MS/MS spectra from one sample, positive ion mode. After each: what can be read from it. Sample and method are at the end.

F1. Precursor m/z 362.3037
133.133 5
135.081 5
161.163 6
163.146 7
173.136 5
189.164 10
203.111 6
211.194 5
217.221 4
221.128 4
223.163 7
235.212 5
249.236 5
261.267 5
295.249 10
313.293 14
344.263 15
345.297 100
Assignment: Tentative composition C23H40NO2+. Some main peaks are unassigned, so the spectrum may be mixed. RT = 34.0 min

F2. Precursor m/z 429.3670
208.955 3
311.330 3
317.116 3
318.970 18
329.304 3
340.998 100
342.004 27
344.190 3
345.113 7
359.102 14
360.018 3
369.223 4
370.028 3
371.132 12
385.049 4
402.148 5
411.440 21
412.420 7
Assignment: Reads as siloxane background ion. A better scan would help confirm this. RT = 33.9 min

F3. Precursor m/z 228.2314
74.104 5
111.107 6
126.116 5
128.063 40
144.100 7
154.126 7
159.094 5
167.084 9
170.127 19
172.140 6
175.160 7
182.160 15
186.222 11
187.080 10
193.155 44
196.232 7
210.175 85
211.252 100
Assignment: Tentative composition C14H30NO+. A better scan would help confirm this. Some main peaks are unassigned, so the spectrum may be mixed. RT = 33.2 min

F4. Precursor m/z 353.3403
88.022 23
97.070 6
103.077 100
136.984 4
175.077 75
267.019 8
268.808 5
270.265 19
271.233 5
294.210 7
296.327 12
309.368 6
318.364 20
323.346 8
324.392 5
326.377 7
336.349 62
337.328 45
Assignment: Tentative composition C23H45O2+. A better scan would help confirm this. Some main peaks are unassigned, so the spectrum may be mixed. RT = 33.0 min

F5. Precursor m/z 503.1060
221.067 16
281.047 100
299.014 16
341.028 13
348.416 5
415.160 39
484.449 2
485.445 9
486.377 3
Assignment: Reads as siloxane background ion. A better scan would help confirm this. RT = 33.7 min

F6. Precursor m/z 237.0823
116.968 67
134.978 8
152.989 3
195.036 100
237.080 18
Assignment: Likely calcium adduct ion: CaC8H21O3S+. RT = 33.7 min

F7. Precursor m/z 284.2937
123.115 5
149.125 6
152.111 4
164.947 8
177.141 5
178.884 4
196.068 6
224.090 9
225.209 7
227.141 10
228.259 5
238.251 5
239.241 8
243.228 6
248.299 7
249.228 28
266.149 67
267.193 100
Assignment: Tentative composition C18H38NO+. Some main peaks are unassigned, so the spectrum may be mixed. RT = 33.0 min

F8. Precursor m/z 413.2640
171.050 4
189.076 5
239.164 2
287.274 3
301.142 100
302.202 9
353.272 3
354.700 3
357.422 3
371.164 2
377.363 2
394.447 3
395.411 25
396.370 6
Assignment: Tentatively Diisooctyl phthalate, CC(C)CCCCCOC(=O)c1ccccc1C(=O)OCCCCCC(C)C or a related isomer (C24H38O4, [M+Na]+). Likely class: Benzene and substituted derivatives. RT = 33.3 min.
Ranked candidates for C24H38O4 [M+Na]+: Dioctyl Phthalate, CCCCCCCCOC(=O)c1ccccc1C(=O)OCCCCCCCC: 0.26; Diisooctyl phthalate, CC(C)CCCCCOC(=O)c1ccccc1C(=O)OCCCCCC(C)C: 0.05; other: 0.69
Peak assignments: 301.142 C16H22NaO4+

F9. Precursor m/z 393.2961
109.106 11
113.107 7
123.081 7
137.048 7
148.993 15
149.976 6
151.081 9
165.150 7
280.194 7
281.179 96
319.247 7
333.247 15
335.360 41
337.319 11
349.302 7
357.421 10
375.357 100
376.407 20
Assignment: Ion formula C22H42NaO4+; adduct and structure open. This ion alone may not settle the call. RT = 33.4 min

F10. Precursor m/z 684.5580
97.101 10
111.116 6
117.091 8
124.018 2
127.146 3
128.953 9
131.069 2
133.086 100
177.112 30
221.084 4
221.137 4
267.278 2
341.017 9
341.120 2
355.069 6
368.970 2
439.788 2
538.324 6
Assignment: Tentatively CCCCCCCCCCCCCCCCCCOCCOCCOCCOCCOCCOCCOCCOCCOCCO or a related isomer (C36H74O10, [M+NH4]+). Likely class: Organooxygen compounds. RT = 32.9 min.
Ranked candidates for C36H74O10 [M+NH4]+: CCCCCCCCCCCCCCCCCCOCCOCCOCCOCCOCCOCCOCCOCCOCCO: 0.62; other: 0.38
Peak assignments: 97.101 C7H13+; 111.116 C8H15+; 117.091 C6H13O2+

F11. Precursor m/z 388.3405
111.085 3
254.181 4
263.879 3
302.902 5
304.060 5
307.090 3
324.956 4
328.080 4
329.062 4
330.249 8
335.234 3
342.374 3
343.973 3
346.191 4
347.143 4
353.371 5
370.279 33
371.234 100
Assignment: Tentative composition C22H46NO4+. A better scan would help confirm this. Some main peaks are unassigned, so the spectrum may be mixed. RT = 33.6 min

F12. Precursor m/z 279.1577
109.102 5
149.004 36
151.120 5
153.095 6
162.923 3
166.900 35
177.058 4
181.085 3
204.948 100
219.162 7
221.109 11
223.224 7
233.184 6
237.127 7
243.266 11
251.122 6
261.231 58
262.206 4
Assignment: Ion formula C16H23O4+; adduct and structure open. A better scan would help confirm this. Some main peaks are unassigned, so the spectrum may be mixed. RT = 33.1 min

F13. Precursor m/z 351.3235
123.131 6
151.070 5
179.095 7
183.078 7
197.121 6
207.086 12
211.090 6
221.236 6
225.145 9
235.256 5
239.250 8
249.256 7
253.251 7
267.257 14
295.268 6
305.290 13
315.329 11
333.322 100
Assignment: Tentative composition C23H43O2+. A better scan would help confirm this. Some main peaks are unassigned, so the spectrum may be mixed. RT = 33.6 min

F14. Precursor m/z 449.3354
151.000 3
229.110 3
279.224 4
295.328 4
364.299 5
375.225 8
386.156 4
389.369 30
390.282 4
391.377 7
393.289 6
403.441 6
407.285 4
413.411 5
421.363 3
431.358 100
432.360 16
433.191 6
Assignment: Tentative composition C26H45N2O4+. A better scan would help confirm this. Some main peaks are unassigned, so the spectrum may be mixed. RT = 33.4 min

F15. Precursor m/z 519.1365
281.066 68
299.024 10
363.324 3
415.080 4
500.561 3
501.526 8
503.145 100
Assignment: Reads as siloxane background ion. A better scan would help confirm this. RT = 33.7 min

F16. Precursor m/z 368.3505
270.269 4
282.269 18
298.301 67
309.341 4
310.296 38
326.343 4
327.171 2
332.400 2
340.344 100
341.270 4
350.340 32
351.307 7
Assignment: Tentative composition C23H46NO2+. A better scan would help confirm this. Some main peaks are unassigned, so the spectrum may be mixed. RT = 33.6 min

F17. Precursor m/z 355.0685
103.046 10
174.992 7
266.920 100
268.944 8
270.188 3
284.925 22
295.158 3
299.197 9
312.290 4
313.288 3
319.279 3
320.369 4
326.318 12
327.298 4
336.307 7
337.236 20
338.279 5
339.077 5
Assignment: Reads as siloxane background ion. A better scan would help confirm this. RT = 34.0 min

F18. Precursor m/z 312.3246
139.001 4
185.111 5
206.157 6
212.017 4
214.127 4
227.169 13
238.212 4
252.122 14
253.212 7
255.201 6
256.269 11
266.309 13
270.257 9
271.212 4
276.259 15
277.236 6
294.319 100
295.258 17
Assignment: Tentative composition C20H42NO+. RT = 32.9 min

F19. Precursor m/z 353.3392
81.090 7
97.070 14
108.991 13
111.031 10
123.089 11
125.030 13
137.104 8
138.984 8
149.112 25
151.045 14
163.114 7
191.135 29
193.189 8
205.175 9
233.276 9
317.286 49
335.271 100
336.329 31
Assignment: Ion formula C23H45O2+; adduct and structure open. A better scan would help confirm this. Some main peaks are unassigned, so the spectrum may be mixed. RT = 33.5 min

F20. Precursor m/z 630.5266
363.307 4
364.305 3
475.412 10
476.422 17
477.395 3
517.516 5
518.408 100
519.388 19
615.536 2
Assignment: Reads as inorganic or metal-containing ion. A better scan would help confirm this. RT = 33.0 min

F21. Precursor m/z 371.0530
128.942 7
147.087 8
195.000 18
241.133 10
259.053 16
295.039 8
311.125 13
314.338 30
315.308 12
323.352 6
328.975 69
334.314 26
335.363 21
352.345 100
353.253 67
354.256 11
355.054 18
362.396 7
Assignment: Reads as metal adduct ion. A better scan would help confirm this. RT = 33.0 min

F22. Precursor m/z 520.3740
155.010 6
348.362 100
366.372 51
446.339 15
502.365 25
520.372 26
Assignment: Likely the lipid LPC O-19:2 (C27H54NO6P, [M+H]+). RT = 33.3 min.
Peak assignments: 155.010 C3H8O5P+; 348.362 C24H46N+; 366.372 C24H48NO+; 446.339 C24H49NO4P+ (loss of C3H6O2); 502.365 C27H53NO5P+ (loss of H2O); 520.372 C27H55NO6P+ (precursor)

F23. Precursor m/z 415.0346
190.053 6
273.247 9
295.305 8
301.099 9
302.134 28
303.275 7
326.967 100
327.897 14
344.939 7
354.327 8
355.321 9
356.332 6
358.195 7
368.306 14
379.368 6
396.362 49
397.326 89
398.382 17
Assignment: Reads as inorganic or metal-containing ion. A better scan would help confirm this. RT = 33.9 min

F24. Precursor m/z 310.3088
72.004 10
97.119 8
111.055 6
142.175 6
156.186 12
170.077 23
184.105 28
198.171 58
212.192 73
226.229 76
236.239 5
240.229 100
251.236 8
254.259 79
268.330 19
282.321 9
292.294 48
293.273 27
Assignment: Tentative composition C20H40NO+. Some main peaks are unassigned, so the spectrum may be mixed. RT = 33.4 min

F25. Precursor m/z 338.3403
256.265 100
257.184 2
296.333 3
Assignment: Tentative composition C22H44NO+. RT = 33.9 min

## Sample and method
Sample origin: Homo sapiens
Mass spectrometer: LTQ Orbitrap Velos
Preparation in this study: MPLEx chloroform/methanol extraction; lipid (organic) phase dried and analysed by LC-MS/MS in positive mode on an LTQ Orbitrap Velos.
Time: 0 hours
Method: lipidomics, positive mode
Treatment: MERS-CoV expressing RFP infection
Material: Calu-3 2B4 cells
Project: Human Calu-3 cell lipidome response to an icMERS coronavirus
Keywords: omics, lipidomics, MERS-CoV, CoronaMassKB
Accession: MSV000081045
